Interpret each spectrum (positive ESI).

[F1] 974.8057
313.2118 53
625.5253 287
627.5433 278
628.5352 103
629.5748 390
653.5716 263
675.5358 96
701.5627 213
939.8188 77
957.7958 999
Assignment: Tentative composition C63H108NO6+. This scan alone may not settle the call. It comes off at 66.9 min.

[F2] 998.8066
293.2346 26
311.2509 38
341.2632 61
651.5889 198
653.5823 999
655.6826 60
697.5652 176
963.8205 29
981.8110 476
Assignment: The ion is C65H108NO6+. This scan alone may not settle the call. Estimated probability 0.95. It comes off at 66.9 min.
Peaks: 981.8110 C65H107NO5+•; 653.5823 C44H77O3+; 651.5889 C41H79O5+

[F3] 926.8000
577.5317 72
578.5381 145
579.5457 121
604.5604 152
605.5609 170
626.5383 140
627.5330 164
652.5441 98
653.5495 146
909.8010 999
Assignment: Tentative composition C59H106NO6+. What was isolated is the M+2 isotope of that ion. It comes off at 67.2 min.

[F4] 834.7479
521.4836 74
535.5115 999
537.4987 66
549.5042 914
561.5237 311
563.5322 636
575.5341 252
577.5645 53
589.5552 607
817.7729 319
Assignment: Tentative composition C52H100NO6+. This scan alone may not settle the call. It comes off at 66.7 min.

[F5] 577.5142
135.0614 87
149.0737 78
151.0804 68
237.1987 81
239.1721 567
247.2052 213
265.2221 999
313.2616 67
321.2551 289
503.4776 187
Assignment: The ion is C37H69O4+. This scan alone may not settle the call. It comes off at 66.8 min.

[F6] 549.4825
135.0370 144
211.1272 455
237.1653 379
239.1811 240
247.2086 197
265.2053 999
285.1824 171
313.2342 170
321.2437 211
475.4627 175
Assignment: Tentative composition C35H65O4+. This scan alone may not settle the call. It comes off at 67.5 min.

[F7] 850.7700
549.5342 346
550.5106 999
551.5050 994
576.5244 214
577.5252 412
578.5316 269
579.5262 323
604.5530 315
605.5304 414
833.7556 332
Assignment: The ion is C53H102NO6+. What was isolated is the M+2 isotope of that ion. It comes off at 67.4 min.

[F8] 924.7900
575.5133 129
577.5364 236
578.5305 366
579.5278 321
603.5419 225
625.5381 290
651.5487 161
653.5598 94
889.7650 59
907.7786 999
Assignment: Tentative composition C59H106NO6+. This scan alone may not settle the call. It comes off at 67.1 min.

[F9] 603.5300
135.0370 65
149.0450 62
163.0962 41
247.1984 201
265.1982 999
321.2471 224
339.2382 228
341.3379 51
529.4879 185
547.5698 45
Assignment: Tentative composition C39H71O4+. Much of the strong signal is not assigned to this ion. It comes off at 67.5 min.

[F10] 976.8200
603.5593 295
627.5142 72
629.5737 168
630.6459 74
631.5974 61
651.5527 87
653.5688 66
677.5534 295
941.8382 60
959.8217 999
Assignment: Tentative composition C63H108NO6+. What was isolated is the M+2 isotope of that ion. It comes off at 67.6 min.

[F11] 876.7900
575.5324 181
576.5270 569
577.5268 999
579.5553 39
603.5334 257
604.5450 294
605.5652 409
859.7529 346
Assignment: Tentative composition C55H106NO6+. This scan alone may not settle the call. It comes off at 67.3 min.

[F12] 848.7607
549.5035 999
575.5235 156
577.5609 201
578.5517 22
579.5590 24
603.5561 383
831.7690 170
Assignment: The ion is C53H102NO6+. This scan alone may not settle the call. It comes off at 67.3 min.

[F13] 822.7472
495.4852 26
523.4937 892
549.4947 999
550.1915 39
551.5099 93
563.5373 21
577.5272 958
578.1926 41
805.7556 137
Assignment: Tentative composition C51H100NO6+. It comes off at 67.4 min.

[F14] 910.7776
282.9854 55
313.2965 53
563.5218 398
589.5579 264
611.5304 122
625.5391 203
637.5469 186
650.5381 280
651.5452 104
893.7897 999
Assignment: Tentative composition C58H104NO6+. It comes off at 66.7 min.

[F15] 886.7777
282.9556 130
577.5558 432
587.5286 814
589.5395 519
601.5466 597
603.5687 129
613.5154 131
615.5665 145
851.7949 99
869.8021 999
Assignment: Tentative composition C56H104NO6+. It comes off at 67.2 min.

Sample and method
Organism: Homo sapiens
Acquired on: LTQ Orbitrap Velos
Preparation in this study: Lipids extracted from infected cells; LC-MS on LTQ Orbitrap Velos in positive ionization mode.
Treatment: mock infection
Dose: MOI 5
Material: cells
Strain: 2B4
Time: 12 h post-infection
Method: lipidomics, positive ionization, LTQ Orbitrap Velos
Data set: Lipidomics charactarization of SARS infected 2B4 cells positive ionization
